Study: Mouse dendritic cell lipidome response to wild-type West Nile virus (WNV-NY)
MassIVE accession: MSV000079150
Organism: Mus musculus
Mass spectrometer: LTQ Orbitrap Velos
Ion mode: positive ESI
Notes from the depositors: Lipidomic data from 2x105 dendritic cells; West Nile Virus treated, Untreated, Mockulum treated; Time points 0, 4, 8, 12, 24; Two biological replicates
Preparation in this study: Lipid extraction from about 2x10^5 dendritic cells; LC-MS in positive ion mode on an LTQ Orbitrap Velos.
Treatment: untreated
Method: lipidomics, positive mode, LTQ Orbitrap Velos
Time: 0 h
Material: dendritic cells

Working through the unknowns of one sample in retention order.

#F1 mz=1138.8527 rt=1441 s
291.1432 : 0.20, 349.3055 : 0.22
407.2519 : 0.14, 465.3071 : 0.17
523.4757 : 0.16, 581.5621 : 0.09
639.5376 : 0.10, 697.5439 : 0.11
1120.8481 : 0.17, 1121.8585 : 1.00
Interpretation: Ion formula C57H120NO20+; adduct and structure open. This scan alone may not settle the call. Some main peaks are unassigned, so the spectrum may be mixed.

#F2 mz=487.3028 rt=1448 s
263.0462 : 0.01, 319.1127 : 0.15 C17H20O4P+
375.1762 : 1.00 C21H28O4P+, 431.2395 : 0.17 C25H36O4P+ (loss of C4H8)
Interpretation: Likely formula C29H43O4P ([M+H]+, ion C29H44O4P+). This scan alone may not settle the call. (p = 0.72).
Candidates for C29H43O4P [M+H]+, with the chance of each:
CC(C)(C)c1cc2c(c(C(C)(C)C)c1)OP(=O)(O)Oc1c(cc(C(C)(C)C)cc1C(C)(C)C)C2 (38%)
CC(C)(C)c1ccc2c(C(C)(C)C)c1Cc1c(C(C)(C)C)ccc(c1C(C)(C)C)OP(=O)(O)O2 (3%)
COP1(=O)Oc2c(cc(C(C)(C)C)cc2C(C)(C)C)-c2cc(C(C)(C)C)cc(C(C)(C)C)c2O1 (3%)
CC(C)(C)c1cc2c(c(C(C)(C)C)c1)Cc1c(cc(C(C)(C)C)cc1C(C)(C)C)OP(=O)(O)O2 (3%)
other (53%)

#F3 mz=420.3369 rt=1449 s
119.0871 : 0.04, 140.1086 : 0.11
141.1116 : 0.04, 157.1354 : 0.21
158.1388 : 0.09, 171.1398 : 1.00 C10H19O2+
179.1084 : 0.11 C11H15O2+, 240.2703 : 0.04 C16H34N+
385.3370 : 0.03, 403.3474 : 0.04
Interpretation: Likely formula C22H42O6 ([M+NH4]+, ion C22H46NO6+). (p = 0.81).
Candidates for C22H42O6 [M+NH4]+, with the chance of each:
Triethylene glycol bis(2-ethylhexanoate), CCCCC(CC)C(=O)OCCOCCOCCOC(=O)C(CC)CCCC (12%)
2-[2-(2-octanoyloxyethoxy)ethoxy]ethyl octanoate, CCCCCCCC(=O)OCCOCCOCCOC(=O)CCCCCCC (5%)
other (83%)

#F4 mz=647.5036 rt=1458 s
194.1151 : 0.19 C9H17NNaO2+, 220.1067 : 0.24
233.1011 : 0.20, 250.1468 : 0.10
318.2701 : 0.29, 320.2726 : 0.60
350.2546 : 1.00, 476.4268 : 0.11 C34H54N+
491.4742 : 0.17, 547.4752 : 0.20
Interpretation: Likely formula C36H68N2O6 ([M+Na]+, ion C36H68N2NaO6+). This scan alone may not settle the call. (p = 0.72)

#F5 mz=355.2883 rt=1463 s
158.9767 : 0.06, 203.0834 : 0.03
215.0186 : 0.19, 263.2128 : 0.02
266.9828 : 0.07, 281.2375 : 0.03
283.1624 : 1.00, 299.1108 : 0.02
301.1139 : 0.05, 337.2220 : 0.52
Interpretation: Ion formula C21H39O4+; adduct and structure open. This scan alone may not settle the call. Some main peaks are unassigned, so the spectrum may be mixed.

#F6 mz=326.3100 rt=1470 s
95.0866 : 0.30 C7H11+, 97.1023 : 0.64 C7H13+
111.1181 : 0.51 C8H15+, 125.1339 : 0.28 C9H17+
155.1446 : 0.33 C10H19O+, 273.2609 : 0.46 C20H33+ (loss of 2 H2O + NH3)
281.2868 : 0.76 C19H37O+ (loss of CH3NO), 291.2714 : 0.67 C20H35O+ (loss of H2O + NH3)
309.2819 : 0.68 C20H37O2+ (loss of NH3), 326.3089 : 1.00 precursor
Interpretation: Likely formula C20H36O2 ([M+NH4]+, ion C20H40NO2+). (p = 0.76)

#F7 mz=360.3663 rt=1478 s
91.0554 : 0.06 C7H7+, 116.0543 : 0.02
117.0714 : 0.01, 119.0869 : 1.00 C9H11+
240.2713 : 0.29 C16H34N+, 242.2868 : 0.01
268.3029 : 0.06 C18H38N+ (loss of C7H8), 342.2831 : 0.02
360.3668 : 0.55 precursor
Interpretation: Tentatively (4-ethylphenyl)methyl-dimethyl-tetradecylazanium, CCCCCCCCCCCCCC[N+](C)(C)Cc1ccc(CC)cc1 or a related isomer (C25H46N, [M]+). Class: Benzene and substituted derivatives. (p = 0.52).
Candidates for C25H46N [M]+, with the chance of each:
(4-ethylphenyl)methyl-dimethyl-tetradecylazanium, CCCCCCCCCCCCCC[N+](C)(C)Cc1ccc(CC)cc1 (44%)
other (56%)

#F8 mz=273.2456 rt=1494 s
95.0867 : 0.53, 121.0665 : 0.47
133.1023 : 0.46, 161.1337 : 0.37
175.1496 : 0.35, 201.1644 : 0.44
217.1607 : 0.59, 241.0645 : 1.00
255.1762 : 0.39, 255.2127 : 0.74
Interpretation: Best ion formula, uncertain: C16H33O3+. Another ion of the same compound would help confirm this.
